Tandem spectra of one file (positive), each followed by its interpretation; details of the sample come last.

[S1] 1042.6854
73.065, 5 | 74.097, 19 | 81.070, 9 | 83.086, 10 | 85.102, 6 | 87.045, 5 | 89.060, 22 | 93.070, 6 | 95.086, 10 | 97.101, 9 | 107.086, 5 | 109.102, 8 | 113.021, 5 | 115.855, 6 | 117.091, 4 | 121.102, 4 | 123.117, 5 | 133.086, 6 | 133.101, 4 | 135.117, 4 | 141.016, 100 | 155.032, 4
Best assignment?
By mass alone: 109.102 C8H13+, 97.101 C7H13+, 95.086 C7H11+, 93.070 C7H9+, 89.060 C4H9O2+, 87.045 C4H7O2+, 85.102 C6H13+, 83.086 C6H11+, 81.070 C6H9+, 74.097 C4H12N+. Often a marker: 89.060 (polyethylene glycol unit); isomers are possible. tR 10.8 min.

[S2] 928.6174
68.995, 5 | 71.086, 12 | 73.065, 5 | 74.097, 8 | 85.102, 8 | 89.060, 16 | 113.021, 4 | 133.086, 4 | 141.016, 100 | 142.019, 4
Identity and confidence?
By mass alone: 89.060 C4H9O2+, 85.102 C6H13+, 74.097 C4H12N+. Often a marker: 89.060 (polyethylene glycol unit); isomers are possible. tR 10.8 min.

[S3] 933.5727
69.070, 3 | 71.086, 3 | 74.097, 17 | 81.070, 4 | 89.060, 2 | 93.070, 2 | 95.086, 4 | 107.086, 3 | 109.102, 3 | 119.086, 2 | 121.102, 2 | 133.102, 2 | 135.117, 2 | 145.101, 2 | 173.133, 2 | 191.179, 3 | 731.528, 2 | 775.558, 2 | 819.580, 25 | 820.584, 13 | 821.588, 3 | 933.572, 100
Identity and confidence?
By mass alone: 119.086 C9H11+, 109.102 C8H13+, 107.086 C8H11+, 95.086 C7H11+, 93.070 C7H9+, 89.060 C4H9O2+, 81.070 C6H9+, 74.097 C4H12N+. tR 10.8 min.

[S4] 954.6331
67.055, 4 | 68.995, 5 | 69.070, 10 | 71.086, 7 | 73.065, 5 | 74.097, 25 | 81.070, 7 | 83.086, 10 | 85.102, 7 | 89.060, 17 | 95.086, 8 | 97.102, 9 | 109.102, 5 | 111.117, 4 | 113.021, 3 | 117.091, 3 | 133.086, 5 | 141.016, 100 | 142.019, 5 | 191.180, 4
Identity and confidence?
By mass alone: 109.102 C8H13+, 97.102 C7H13+, 95.086 C7H11+, 89.060 C4H9O2+, 85.102 C6H13+, 83.086 C6H11+, 81.070 C6H9+, 74.097 C4H12N+, 71.086 C5H11+, 69.070 C5H9+. Often a marker: 89.060 (polyethylene glycol unit); isomers are possible. tR 10.8 min.

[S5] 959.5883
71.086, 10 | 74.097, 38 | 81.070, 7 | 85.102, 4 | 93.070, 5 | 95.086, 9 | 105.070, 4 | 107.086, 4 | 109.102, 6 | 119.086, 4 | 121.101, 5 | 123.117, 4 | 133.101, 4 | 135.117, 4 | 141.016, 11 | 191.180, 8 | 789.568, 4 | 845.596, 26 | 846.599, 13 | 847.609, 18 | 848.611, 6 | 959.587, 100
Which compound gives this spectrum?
By mass alone: 119.086 C9H11+, 109.102 C8H13+, 107.086 C8H11+, 105.070 C8H9+, 95.086 C7H11+, 93.070 C7H9+, 85.102 C6H13+, 81.070 C6H9+. tR 10.8 min.

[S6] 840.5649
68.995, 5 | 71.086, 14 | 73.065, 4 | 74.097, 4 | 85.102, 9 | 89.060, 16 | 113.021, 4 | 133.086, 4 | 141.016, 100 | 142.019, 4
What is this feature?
By mass alone: 89.060 C4H9O2+, 85.102 C6H13+, 71.086 C5H11+. Often a marker: 89.060 (polyethylene glycol unit); isomers are possible. tR 10.8 min.

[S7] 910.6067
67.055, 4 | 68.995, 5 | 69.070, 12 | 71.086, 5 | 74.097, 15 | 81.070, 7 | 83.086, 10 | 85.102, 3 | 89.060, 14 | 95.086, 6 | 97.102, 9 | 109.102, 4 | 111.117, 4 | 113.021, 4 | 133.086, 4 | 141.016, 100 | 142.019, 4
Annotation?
By mass alone: 97.102 C7H13+, 95.086 C7H11+, 89.060 C4H9O2+, 83.086 C6H11+, 81.070 C6H9+, 74.097 C4H12N+. tR 10.9 min.

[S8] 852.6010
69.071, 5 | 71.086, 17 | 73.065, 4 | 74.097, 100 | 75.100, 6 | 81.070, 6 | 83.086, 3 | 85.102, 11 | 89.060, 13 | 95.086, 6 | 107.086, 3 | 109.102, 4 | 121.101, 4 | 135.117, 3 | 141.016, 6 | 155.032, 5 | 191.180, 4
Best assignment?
By mass alone: 95.086 C7H11+, 89.060 C4H9O2+, 85.102 C6H13+, 81.070 C6H9+, 74.097 C4H12N+. tR 10.9 min.

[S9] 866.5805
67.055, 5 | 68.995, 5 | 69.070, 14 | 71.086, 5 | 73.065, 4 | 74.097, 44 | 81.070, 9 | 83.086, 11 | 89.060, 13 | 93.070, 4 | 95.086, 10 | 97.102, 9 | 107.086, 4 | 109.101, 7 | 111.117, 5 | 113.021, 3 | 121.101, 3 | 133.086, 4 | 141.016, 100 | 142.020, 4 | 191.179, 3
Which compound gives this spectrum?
By mass alone: 111.117 C8H15+, 109.101 C8H13+, 97.102 C7H13+, 95.086 C7H11+, 89.060 C4H9O2+, 83.086 C6H11+, 81.070 C6H9+, 74.097 C4H12N+, 69.070 C5H9+. tR 10.9 min.

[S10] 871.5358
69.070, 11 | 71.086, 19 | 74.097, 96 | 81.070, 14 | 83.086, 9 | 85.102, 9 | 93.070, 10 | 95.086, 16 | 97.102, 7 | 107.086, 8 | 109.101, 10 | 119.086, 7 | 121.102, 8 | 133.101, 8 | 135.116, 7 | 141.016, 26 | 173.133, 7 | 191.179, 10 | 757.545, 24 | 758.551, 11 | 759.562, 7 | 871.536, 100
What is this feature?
By mass alone: 119.086 C9H11+, 109.101 C8H13+, 107.086 C8H11+, 97.102 C7H13+, 95.086 C7H11+, 93.070 C7H9+, 85.102 C6H13+, 83.086 C6H11+, 81.070 C6H9+, 74.097 C4H12N+, 69.070 C5H9+. tR 10.9 min.

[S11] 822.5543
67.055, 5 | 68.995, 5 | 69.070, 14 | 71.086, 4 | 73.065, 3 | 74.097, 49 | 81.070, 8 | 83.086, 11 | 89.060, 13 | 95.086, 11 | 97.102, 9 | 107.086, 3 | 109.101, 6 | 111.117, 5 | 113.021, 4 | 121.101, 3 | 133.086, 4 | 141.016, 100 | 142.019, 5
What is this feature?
By mass alone: 109.101 C8H13+, 97.102 C7H13+, 95.086 C7H11+, 89.060 C4H9O2+, 83.086 C6H11+, 81.070 C6H9+, 74.097 C4H12N+. tR 10.9 min.

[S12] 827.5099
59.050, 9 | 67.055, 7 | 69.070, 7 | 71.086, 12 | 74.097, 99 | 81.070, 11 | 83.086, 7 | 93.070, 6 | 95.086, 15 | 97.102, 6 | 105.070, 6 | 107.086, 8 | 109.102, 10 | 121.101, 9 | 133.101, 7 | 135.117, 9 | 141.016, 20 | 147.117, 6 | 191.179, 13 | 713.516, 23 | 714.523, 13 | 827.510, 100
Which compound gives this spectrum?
By mass alone: 109.102 C8H13+, 107.086 C8H11+, 105.070 C8H9+, 97.102 C7H13+, 95.086 C7H11+, 93.070 C7H9+, 83.086 C6H11+, 81.070 C6H9+, 74.097 C4H12N+, 71.086 C5H11+. tR 10.9 min.

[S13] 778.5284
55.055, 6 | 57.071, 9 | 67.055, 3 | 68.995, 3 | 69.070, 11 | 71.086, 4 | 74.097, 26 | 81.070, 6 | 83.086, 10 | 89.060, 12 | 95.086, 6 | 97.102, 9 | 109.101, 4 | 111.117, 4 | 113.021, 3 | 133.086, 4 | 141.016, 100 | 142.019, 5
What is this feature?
By mass alone: 97.102 C7H13+, 95.086 C7H11+, 89.060 C4H9O2+, 83.086 C6H11+, 81.070 C6H9+, 74.097 C4H12N+. tR 10.9 min.

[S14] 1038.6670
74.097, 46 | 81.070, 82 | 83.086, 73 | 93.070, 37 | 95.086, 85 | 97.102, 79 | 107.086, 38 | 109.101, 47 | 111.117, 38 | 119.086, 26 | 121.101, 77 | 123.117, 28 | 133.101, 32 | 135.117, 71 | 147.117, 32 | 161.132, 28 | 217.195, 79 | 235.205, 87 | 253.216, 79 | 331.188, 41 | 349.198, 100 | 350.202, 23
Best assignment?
By mass alone: 119.086 C9H11+, 111.117 C8H15+, 109.101 C8H13+, 107.086 C8H11+, 97.102 C7H13+, 95.086 C7H11+, 93.070 C7H9+, 83.086 C6H11+, 81.070 C6H9+, 74.097 C4H12N+. tR 10.9 min.

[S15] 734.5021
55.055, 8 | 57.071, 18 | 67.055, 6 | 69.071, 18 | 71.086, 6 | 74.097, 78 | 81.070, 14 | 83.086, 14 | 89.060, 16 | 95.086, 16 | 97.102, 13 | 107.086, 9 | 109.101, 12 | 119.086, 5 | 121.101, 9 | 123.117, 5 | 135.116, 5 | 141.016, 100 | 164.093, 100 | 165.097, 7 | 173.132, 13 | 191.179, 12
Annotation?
By mass alone: 164.093 C7H10N5+, 119.086 C9H11+, 109.101 C8H13+, 107.086 C8H11+, 97.102 C7H13+, 95.086 C7H11+, 89.060 C4H9O2+, 83.086 C6H11+, 81.070 C6H9+, 74.097 C4H12N+, 67.055 C5H7+. Often a marker: 89.060 (polyethylene glycol unit); isomers are possible. tR 10.9 min.

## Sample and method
Source given for the study: environmental samples
Instrument: Q Exactive HF
Preparation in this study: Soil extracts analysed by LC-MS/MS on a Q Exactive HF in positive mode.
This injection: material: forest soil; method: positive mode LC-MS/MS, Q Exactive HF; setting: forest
Study: Tuebingen Forest Soil Meta-Metabolome
Accession: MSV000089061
